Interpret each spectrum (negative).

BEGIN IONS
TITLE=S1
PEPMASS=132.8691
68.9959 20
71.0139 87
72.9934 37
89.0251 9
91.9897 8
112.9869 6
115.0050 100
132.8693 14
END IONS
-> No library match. No formula scored well. The spectrum may be mixed. It comes off at 14.3 min. CE 53.

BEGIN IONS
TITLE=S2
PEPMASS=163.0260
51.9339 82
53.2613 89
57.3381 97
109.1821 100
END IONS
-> Best ion formula, uncertain: C6H3N4O2-. This scan alone may not settle the call. Some main peaks are unassigned, so the spectrum may be mixed. It comes off at 14.0 min. CE 53.

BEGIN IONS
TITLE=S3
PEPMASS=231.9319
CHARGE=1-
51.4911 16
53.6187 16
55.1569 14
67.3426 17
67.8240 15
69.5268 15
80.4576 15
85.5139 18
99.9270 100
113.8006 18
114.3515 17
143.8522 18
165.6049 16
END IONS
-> Reads as inorganic or metal-containing ion. This scan alone may not settle the call. It comes off at 14.1 min. CE 53.

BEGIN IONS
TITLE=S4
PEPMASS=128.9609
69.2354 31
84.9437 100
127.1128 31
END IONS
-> Reads as inorganic or metal-containing ion. This scan alone may not settle the call. The spectrum may be mixed. It comes off at 14.2 min. CE 53.

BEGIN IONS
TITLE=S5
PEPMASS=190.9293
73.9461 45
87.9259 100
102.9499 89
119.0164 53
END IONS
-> Reads as inorganic or metal-containing ion. It comes off at 14.1 min. CE 53.

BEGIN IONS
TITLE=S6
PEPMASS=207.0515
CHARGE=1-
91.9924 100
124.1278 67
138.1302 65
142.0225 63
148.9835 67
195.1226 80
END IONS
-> Best ion formula, uncertain: C7H11O7-. This scan alone may not settle the call. Some main peaks are unassigned, so the spectrum may be mixed. It comes off at 14.3 min. CE 53.

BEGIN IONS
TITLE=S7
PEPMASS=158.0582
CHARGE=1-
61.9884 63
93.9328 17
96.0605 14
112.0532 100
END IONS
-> Best ion formula, uncertain: C3H13NO4P-. This scan alone may not settle the call. It comes off at 14.1 min. CE 53.

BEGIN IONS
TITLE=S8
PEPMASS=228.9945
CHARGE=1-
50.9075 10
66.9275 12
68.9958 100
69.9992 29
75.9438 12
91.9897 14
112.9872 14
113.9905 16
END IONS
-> Composition C4H3F6O4-; not identified further. This scan alone may not settle the call. It comes off at 14.4 min. CE 53.

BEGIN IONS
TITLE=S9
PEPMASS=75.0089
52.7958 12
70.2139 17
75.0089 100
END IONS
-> Composition C2H3O3-; not identified further. This scan alone may not settle the call. It comes off at 14.1 min. CE 53.

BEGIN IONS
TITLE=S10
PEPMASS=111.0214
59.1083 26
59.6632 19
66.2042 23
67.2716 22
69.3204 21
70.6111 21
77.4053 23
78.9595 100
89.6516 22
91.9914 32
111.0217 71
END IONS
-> Reads as inorganic or metal-containing ion. This scan alone may not settle the call. It comes off at 14.4 min. CE 53.

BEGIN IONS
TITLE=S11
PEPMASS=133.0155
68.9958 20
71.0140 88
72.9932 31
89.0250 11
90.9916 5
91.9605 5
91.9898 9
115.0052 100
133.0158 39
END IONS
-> Best ion formula, uncertain: C5HN4O-. This scan alone may not settle the call. It comes off at 14.4 min. CE 53.

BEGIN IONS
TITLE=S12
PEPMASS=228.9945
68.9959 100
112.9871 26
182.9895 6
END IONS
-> Best ion formula, uncertain: C4H3F6O4-. It comes off at 14.3 min. CE 53.
Peak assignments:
68.9959 CF3-
182.9895 C3HF6O2- loss of CH2O2

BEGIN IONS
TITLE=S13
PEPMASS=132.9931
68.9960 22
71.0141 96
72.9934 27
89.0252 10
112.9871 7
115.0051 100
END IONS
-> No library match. No formula scored well. Small ions: 71.0141 C3H3O2-. The spectrum may be mixed. It comes off at 14.1 min. CE 53.

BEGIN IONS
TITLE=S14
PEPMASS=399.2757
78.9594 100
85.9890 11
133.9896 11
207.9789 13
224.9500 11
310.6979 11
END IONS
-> Best ion formula, uncertain: C22H39O6-. This scan alone may not settle the call. Some main peaks are unassigned, so the spectrum may be mixed. It comes off at 14.1 min. CE 53.

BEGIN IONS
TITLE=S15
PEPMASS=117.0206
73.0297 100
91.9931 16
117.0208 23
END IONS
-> Best ion formula, uncertain: C5HN4-. Another ion of the same compound would help confirm this. It comes off at 14.3 min. CE 53.

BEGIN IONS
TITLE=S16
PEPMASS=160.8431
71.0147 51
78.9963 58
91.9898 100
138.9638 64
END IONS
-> Reads as inorganic or metal-containing ion. This scan alone may not settle the call. It comes off at 14.4 min. CE 53.

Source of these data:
Mass spectrometer: Thermo Q Exactive Orbitrap
Preparation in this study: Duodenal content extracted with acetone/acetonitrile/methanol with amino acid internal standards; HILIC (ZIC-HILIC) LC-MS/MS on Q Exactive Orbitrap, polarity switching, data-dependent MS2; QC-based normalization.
This injection: run type: pooled QC; treatment group: Quality Control; sample source: Quality Control; material: Duodenum; chromatography: HILIC; Merck SeQuant ZIC-HILIC (150 x 2.1 mm, 5 µm)
Study: Rapid modulation of gut microbiota composition by hypothalamic circuits in mice
Accession: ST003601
